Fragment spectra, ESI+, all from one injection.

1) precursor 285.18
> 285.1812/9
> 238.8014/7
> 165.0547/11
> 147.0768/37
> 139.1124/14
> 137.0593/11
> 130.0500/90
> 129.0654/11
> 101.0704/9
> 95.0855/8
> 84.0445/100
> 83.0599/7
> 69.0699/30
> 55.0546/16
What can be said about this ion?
Small ions: 147.0768 C5H11N2O3+, 130.0500 C5H8NO3+, 129.0654 C5H9N2O2+, 101.0704 C4H9N2O+, 95.0855 C7H11+, 84.0445 C4H6NO+, 83.0599 C4H7N2+, 69.0699 C5H9+, 55.0546 C4H7+. Often a marker: 84.0445 (glutamate or glutamine fragment); isomers are possible. No confident formula. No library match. tR 241 s.

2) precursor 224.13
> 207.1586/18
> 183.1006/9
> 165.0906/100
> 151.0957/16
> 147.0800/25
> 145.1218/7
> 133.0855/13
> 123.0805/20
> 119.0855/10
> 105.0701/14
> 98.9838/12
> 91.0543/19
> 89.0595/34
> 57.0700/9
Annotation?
Small ions: 133.0855 C6H13O3+, 123.0805 C8H11O+, 119.0855 C9H11+, 105.0701 C8H9+, 91.0543 C7H7+, 89.0595 C4H9O2+, 57.0700 C4H9+. Often a marker: 91.0543 (benzyl or tropylium), 89.0595 (polyethylene glycol unit); isomers are possible. No confident formula. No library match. tR 231 s.

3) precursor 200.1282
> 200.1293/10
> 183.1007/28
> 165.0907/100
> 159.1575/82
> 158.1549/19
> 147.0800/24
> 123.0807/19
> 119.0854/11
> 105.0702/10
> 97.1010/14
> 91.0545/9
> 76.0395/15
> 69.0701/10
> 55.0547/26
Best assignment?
Small ions: 123.0807 C8H11O+, 97.1010 C7H13+, 76.0395 C2H6NO2+, 69.0701 C5H9+, 55.0547 C4H7+. No confident formula. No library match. tR 244 s.

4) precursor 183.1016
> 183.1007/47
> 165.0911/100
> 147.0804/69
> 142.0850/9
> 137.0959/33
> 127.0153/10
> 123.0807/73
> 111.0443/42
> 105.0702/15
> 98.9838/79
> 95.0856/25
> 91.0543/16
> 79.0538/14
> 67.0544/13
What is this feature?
Small ions: 165.0911 C10H13O2+, 137.0959 C9H13O+, 123.0807 C8H11O+, 111.0443 C6H7O2+, 105.0702 C8H9+, 95.0856 C7H11+, 91.0543 C7H7+, 79.0538 C6H7+, 67.0544 C5H7+. Often a marker: 91.0543 (benzyl or tropylium); isomers are possible. No confident formula. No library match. tR 243 s.

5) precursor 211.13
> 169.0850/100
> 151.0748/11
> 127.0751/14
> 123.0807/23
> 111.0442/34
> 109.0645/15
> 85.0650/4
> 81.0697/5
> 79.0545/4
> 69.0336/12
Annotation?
No confident formula. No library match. tR 238 s.

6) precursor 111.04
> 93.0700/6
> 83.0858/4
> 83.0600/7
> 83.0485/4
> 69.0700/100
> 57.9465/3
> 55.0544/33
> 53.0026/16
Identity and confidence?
Small ions: 55.0544 C4H7+. No confident formula. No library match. tR 239 s.

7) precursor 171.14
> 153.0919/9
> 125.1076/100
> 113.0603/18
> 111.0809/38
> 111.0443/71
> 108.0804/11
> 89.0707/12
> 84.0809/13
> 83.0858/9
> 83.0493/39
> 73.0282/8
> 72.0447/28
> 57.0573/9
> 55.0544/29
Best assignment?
Small ions: 113.0603 C6H9O2+, 111.0809 C7H11O+, 83.0858 C6H11+, 83.0493 C5H7O+, 55.0544 C4H7+. No confident formula. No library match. tR 235 s.

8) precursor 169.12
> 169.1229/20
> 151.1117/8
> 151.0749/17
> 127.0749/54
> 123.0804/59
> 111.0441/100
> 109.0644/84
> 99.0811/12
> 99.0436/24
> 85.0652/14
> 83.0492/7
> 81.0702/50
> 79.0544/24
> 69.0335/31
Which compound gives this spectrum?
Small ions: 123.0804 C8H11O+, 109.0644 C7H9O+, 99.0436 C5H7O2+. No confident formula. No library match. tR 234 s.

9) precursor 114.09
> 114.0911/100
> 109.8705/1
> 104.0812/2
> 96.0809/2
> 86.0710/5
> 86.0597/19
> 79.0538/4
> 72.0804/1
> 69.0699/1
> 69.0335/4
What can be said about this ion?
Small ions: 96.0809 C6H10N+, 86.0710 C3H8N3+, 86.0597 C4H8NO+, 72.0804 C4H10N+, 69.0335 C4H5O+. No confident formula. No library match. tR 239 s.

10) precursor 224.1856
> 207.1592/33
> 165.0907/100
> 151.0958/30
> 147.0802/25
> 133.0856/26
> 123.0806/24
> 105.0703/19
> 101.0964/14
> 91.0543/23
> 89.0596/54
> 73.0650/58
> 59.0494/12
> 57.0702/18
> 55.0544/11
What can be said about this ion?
No confident formula. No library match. tR 236 s.

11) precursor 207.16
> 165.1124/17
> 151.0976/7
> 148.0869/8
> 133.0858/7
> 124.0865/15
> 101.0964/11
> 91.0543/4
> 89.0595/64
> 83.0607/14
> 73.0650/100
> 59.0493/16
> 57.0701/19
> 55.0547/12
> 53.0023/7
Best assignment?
Small ions: 165.1124 C7H17O4+, 151.0976 C7H11N4+, 148.0869 C8H10N3+, 133.0858 C6H13O3+, 124.0865 C6H10N3+, 101.0964 C6H13O+, 89.0595 C4H9O2+, 83.0607 C4H7N2+, 73.0650 C4H9O+, 59.0493 C3H7O+, 57.0701 C4H9+. Often a marker: 89.0595 (polyethylene glycol unit); isomers are possible. No confident formula. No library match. tR 236 s.

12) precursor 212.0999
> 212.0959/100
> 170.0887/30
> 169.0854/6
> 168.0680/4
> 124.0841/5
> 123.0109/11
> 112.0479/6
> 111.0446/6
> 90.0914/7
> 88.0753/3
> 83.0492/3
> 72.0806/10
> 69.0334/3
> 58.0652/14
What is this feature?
Composition C11H15O4+; not identified further. What was isolated is the M+1 isotope of that ion. tR 234 s.

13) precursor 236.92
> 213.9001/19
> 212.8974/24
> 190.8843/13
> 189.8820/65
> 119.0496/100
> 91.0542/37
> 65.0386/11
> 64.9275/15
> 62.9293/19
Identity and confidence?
Reads as inorganic or metal-containing ion. A better scan would help confirm this. tR 241 s.

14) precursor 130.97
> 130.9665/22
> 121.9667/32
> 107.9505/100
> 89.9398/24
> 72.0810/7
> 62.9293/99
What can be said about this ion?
Reads as inorganic or metal-containing ion. tR 238 s.

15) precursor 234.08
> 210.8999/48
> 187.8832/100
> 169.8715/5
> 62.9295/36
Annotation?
Reads as inorganic or metal-containing ion. tR 233 s.

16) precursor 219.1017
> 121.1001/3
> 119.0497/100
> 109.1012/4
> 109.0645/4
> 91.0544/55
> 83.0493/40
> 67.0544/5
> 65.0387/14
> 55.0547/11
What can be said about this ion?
Small ions: 91.0544 C7H7+, 83.0493 C5H7O+, 67.0544 C5H7+, 65.0387 C5H5+, 55.0547 C4H7+. Often a marker: 91.0544 (benzyl or tropylium); isomers are possible. No confident formula. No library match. tR 238 s.

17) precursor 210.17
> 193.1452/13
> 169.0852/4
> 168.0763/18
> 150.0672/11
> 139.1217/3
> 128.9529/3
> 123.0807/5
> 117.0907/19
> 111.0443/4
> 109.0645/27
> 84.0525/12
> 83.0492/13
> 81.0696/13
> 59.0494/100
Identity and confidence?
No confident formula. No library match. tR 244 s.

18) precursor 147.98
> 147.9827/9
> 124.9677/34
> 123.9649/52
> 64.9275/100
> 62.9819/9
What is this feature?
Reads as inorganic or metal-containing ion. tR 236 s.

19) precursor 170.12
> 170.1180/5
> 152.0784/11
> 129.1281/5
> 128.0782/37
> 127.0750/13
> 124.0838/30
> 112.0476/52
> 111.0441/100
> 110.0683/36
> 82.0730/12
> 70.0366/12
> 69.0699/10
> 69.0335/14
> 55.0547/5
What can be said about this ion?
No confident formula. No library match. tR 239 s.

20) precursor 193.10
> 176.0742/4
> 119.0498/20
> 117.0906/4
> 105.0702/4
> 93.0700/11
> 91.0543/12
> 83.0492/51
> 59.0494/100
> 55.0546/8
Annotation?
Small ions: 93.0700 C7H9+, 91.0543 C7H7+, 59.0494 C3H7O+, 55.0546 C4H7+. No confident formula. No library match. tR 236 s.

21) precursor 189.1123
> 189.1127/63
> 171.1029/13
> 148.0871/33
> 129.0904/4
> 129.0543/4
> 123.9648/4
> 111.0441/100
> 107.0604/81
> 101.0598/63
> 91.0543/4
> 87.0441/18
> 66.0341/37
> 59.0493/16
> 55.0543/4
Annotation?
Small ions: 148.0871 C8H10N3+, 107.0604 C6H7N2+, 101.0598 C5H9O2+, 87.0441 C4H7O2+, 66.0341 C4H4N+, 59.0493 C3H7O+. No confident formula. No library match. tR 236 s.

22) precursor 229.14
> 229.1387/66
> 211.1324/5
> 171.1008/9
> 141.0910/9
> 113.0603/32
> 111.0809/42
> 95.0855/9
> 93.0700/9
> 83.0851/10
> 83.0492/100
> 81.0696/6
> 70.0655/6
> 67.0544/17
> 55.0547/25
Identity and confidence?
No confident formula. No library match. tR 239 s.

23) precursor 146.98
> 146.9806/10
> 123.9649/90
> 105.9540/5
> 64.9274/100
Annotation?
Reads as inorganic or metal-containing ion. tR 232 s.

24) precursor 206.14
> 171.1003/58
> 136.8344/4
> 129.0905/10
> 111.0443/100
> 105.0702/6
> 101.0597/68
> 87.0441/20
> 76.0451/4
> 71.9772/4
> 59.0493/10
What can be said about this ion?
Small ions: 101.0597 C5H9O2+, 87.0441 C4H7O2+, 59.0493 C3H7O+. No confident formula. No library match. tR 235 s.

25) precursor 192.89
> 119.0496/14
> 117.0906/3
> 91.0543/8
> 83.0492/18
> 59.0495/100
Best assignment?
No confident formula. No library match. tR 243 s.

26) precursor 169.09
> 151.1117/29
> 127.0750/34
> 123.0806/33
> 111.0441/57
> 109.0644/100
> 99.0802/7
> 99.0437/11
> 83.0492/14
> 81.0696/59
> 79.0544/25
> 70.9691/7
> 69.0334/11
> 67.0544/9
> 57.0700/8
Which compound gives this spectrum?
No confident formula. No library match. tR 230 s.

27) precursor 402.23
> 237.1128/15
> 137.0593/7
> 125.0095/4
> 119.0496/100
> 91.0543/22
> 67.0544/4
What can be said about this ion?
Small ions: 91.0543 C7H7+. Often a marker: 91.0543 (benzyl or tropylium); isomers are possible. No confident formula. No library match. tR 237 s.

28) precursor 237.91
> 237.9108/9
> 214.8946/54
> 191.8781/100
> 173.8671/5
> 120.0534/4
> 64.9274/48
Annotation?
Reads as inorganic or metal-containing ion. tR 237 s.

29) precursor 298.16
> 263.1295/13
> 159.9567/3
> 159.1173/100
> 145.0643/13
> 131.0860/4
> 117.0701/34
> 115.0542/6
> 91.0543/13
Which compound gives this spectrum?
Small ions: 159.1173 C12H15+, 117.0701 C9H9+, 115.0542 C9H7+, 91.0543 C7H7+. No confident formula. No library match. tR 238 s.

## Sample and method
Sample origin: Homo sapiens
Instrument: Q Exactive
Preparation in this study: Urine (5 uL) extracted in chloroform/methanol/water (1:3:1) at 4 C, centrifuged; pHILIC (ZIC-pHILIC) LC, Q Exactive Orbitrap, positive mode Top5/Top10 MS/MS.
Run details: clinical group: resistant hypertension patients; extract: chloroform/methanol/water (1:3:1); method: pHILIC, Q Exactive, positive mode MS/MS; material: urine; smoking: NonSmoker
Study: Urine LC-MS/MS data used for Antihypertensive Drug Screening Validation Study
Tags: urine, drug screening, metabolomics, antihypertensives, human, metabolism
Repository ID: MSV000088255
